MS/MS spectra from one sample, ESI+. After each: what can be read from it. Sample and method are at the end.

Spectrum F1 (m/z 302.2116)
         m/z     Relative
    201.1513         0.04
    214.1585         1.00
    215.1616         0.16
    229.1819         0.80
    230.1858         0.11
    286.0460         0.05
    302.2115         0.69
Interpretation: Tentative composition C19H28NO2+. Estimated probability 0.64. Retention time: 242 s.
Peak assignments: 302.2115: C19H28NO2+ (precursor); 229.1819: C16H23N+•; 214.1585: C15H20N+ (loss of C4H8O2)

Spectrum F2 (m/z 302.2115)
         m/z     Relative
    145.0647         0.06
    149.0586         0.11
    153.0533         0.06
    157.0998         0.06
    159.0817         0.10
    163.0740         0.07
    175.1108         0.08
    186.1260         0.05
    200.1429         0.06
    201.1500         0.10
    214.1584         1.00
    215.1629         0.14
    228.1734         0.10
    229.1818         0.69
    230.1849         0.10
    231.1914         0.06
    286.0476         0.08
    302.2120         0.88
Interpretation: Ranked ion formulas (unconfirmed): C19H28NO2+ (score 0.51, explains 38%). If right, neutral C19H27NO2, [M+H]+. Under C19H28NO2+: peaks explained: 214.1584 C15H20N+, 200.1429 C14H18N+, 145.0647 C10H9O+. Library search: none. Retention time: 244 s.

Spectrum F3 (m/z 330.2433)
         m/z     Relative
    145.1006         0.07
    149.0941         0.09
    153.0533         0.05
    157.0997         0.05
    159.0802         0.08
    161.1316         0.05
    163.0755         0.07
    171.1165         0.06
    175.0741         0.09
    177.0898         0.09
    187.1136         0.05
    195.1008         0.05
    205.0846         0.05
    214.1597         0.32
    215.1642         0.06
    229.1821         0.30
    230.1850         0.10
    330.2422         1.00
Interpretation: Tentative composition C21H32NO2+. Estimated probability 0.83. Retention time: 298 s.
Peak assignments: 330.2422: C21H32NO2+ (precursor); 229.1821: C16H23N+•; 214.1597: C15H20N+; 171.1165: C13H15+; 163.0755: C10H11O2+; 161.1316: C12H17+; 159.0802: C11H11O+; 145.1006: C11H13+

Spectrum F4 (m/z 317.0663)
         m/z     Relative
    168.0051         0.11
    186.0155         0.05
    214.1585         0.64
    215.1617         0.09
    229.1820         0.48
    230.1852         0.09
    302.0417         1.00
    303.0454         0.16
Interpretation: The ion is C16H13O7+. Retention time: 306 s.

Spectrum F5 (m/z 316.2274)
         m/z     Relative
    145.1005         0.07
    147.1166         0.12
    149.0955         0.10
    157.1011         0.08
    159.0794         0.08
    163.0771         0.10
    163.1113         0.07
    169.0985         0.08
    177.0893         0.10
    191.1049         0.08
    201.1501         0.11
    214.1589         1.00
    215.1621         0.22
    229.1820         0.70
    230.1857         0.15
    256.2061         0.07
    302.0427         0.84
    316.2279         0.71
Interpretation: By mass alone: 157.1011 C12H13+, 147.1166 C11H15+. No formula scored well. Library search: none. Retention time: 310 s.

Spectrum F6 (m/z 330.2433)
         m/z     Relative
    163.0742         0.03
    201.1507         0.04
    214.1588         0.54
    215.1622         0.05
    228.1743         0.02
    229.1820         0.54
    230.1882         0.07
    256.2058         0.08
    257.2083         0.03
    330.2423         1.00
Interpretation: Ranked ion formulas (unconfirmed): C21H32NO2+ (score 0.84, explains 70%). If right, neutral C21H31NO2, [M+H]+. Under C21H32NO2+: fragments: 256.2058 C18H26N+, 228.1743 C16H22N+, 214.1588 C15H20N+. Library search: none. Retention time: 337 s.

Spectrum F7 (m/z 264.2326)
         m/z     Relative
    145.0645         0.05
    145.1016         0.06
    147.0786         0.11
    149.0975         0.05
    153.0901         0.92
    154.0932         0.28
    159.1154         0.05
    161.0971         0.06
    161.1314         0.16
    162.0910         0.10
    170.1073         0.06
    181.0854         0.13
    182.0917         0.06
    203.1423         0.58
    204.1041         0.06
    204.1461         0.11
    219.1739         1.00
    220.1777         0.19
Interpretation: The ion is C17H30NO+. Much of the strong signal is not assigned to this ion. Retention time: 360 s.

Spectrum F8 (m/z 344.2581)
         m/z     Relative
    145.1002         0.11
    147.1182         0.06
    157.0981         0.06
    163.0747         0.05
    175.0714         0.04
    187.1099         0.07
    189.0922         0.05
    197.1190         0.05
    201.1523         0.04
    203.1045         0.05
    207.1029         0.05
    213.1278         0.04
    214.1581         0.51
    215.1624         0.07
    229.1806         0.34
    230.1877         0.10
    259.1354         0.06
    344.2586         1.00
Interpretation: Tentative composition C22H34NO2+. Retention time: 370 s.

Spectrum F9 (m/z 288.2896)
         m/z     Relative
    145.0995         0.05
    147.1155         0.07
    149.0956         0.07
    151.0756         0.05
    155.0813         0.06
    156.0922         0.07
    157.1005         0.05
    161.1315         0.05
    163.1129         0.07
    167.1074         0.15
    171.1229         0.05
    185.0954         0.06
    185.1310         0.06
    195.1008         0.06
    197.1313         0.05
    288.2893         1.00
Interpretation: The ion is C17H38NO2+. This scan alone may not settle the call. Retention time: 452 s.

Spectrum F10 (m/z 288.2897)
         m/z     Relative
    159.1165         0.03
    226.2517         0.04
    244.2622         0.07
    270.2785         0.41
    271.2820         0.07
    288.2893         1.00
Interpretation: Neutral losses: H2O to 270.2785. Ranked ion formulas (unconfirmed): C17H38NO2+ (score 0.84, explains 35%). If right, neutral C17H37NO2, [M+H]+. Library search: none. Retention time: 480 s.

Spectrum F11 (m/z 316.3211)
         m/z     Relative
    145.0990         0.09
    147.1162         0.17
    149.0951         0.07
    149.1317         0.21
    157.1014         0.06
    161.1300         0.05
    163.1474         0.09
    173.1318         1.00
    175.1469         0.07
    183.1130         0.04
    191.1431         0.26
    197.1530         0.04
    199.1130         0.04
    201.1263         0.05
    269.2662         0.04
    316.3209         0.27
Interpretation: Tentative composition C19H42NO2+. This scan alone may not settle the call. Retention time: 512 s.

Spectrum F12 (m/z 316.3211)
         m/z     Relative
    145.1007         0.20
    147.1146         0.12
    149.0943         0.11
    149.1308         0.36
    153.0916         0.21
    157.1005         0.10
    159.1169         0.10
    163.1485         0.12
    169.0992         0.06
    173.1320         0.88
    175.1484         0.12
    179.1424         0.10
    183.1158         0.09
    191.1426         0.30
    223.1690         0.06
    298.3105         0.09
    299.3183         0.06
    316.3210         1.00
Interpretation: Tentative composition C19H42NO2+. Retention time: 515 s.

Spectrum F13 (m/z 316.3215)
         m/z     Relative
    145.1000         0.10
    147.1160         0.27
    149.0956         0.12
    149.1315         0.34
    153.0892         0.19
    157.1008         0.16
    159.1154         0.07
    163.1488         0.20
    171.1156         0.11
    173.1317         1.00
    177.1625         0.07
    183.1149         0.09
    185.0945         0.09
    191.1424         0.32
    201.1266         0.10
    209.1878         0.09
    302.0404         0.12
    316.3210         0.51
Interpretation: Tentative composition C19H42NO2+. This scan alone may not settle the call. Retention time: 516 s.

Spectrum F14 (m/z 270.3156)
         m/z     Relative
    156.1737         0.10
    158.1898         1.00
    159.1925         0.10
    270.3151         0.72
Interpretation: Likely Dimethyldioctylammonium, CCCCCCCC[N+](C)(C)CCCCCCCC (C18H40N, [M]+). Class: Organonitrogen compounds. Estimated probability 0.83. Retention time: 517 s.
Peak assignments: 270.3151: C18H40N+ (precursor); 158.1898: C10H24N+
Candidates for C18H40N [M]+, with the chance of each: Dimethyldioctylammonium, CCCCCCCC[N+](C)(C)CCCCCCCC, p=0.83; not listed, p=0.17

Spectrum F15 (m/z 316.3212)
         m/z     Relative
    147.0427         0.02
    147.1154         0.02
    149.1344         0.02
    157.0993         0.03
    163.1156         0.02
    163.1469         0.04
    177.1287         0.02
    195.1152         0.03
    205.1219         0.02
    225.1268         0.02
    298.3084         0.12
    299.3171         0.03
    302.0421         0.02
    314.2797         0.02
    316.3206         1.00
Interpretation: Tentative composition C19H42NO2+. Retention time: 522 s.

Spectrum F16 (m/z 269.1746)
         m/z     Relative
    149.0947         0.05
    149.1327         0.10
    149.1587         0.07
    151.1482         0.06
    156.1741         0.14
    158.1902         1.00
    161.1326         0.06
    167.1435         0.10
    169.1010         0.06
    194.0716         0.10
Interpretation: By mass alone: 167.1435 C11H19O+, 161.1326 C12H17+, 151.1482 C11H19+, 149.1327 C11H17+. No formula scored well. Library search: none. Retention time: 523 s.

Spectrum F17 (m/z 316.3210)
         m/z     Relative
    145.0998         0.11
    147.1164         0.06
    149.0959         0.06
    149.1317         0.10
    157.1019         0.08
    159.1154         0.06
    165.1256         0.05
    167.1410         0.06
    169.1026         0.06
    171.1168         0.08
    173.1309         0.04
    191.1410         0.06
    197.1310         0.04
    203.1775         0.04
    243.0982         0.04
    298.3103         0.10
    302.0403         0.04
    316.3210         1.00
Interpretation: C19H42NO2+; most likely C19H41NO2 as [M+H]+. No structure assigned. Retention time: 524 s.

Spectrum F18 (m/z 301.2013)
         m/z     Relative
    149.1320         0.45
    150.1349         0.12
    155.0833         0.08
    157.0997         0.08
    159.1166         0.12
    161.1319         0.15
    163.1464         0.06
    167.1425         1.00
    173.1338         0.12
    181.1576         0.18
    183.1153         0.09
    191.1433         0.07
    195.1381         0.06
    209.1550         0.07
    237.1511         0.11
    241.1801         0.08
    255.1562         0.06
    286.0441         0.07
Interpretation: Ranked ion formulas (unconfirmed): C16H29O5+ (score 0.55, explains 46%). If right, neutral C16H28O5, [M+H]+. Under C16H29O5+: fragments: 241.1801 C14H25O3+, 195.1381 C12H19O2+, 191.1433 C13H19O+, 167.1425 C11H19O+, 161.1319 C12H17+, 159.1166 C12H15+, 149.1320 C11H17+. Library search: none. Retention time: 525 s.

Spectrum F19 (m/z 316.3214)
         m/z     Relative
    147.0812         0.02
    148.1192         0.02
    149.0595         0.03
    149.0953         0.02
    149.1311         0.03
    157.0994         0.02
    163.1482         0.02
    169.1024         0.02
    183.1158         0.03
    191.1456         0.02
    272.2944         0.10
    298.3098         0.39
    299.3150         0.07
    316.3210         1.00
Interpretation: Tentative composition C19H42NO2+. Estimated probability 0.85. Retention time: 529 s.
Peak assignments: 316.3210: C19H42NO2+ (precursor); 298.3098: C19H40NO+ (loss of H2O); 272.2944: C17H38NO+ (loss of C2H4O); 163.1482: C12H19+

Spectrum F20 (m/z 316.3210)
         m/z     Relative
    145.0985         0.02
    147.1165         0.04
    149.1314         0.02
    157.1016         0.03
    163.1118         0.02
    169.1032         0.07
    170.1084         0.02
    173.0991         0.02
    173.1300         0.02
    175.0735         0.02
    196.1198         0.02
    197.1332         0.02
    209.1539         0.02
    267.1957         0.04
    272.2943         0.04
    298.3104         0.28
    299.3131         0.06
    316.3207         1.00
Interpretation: C19H42NO2+; most likely C19H41NO2 as [M+H]+. No structure assigned. Estimated probability 0.75. Retention time: 530 s.
Peak assignments: 316.3207: C19H42NO2+ (precursor); 298.3104: C19H40NO+ (loss of H2O); 272.2943: C17H38NO+ (loss of C2H4O)

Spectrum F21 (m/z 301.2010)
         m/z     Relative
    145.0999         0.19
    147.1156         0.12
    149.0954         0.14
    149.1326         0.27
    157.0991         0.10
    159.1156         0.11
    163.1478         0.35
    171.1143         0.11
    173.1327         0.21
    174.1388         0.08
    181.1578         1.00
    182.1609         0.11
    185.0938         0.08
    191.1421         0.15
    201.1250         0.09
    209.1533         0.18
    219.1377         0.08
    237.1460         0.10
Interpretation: By mass alone: 163.1478 C12H19+, 149.1326 C11H17+. No formula scored well. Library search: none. Retention time: 538 s.

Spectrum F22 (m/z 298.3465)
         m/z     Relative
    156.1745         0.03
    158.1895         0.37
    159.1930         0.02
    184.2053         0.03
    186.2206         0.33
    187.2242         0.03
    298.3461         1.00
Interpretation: Tentative composition C20H44N+. The call may need more than this one scan. Estimated probability 0.63. Retention time: 554 s.
Peak assignments: 298.3461: C20H44N+ (precursor); 184.2053: C12H26N+; 158.1895: C10H24N+; 156.1745: C10H22N+

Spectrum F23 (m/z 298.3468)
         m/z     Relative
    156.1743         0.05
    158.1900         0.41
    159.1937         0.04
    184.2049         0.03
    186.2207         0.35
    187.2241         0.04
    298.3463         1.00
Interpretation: Tentative composition C20H44N+. The call may need more than this one scan. Estimated probability 0.65. Retention time: 555 s.
Peak assignments: 298.3463: C20H44N+ (precursor); 158.1900: C10H24N+; 156.1743: C10H22N+

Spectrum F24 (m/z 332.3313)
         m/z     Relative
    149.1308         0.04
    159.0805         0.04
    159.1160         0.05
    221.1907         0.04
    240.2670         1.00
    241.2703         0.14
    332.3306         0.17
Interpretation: The ion is C23H42N+. Retention time: 568 s.

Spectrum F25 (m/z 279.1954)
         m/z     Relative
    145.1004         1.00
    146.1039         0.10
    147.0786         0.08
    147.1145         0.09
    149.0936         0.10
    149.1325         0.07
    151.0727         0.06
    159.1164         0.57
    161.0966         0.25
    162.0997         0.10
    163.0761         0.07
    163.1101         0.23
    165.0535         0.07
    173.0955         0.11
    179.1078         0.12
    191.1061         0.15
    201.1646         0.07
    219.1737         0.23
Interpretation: Neutral losses: C2H4O2 to 219.1737. By mass alone: 159.1164 C12H15+, 149.1325 C11H17+. No formula scored well. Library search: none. Retention time: 568 s.

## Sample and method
Source given for the study: environmental samples
Material: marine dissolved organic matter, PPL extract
Method: laboratory 10
Extract: PPL solid-phase extraction
Dataset: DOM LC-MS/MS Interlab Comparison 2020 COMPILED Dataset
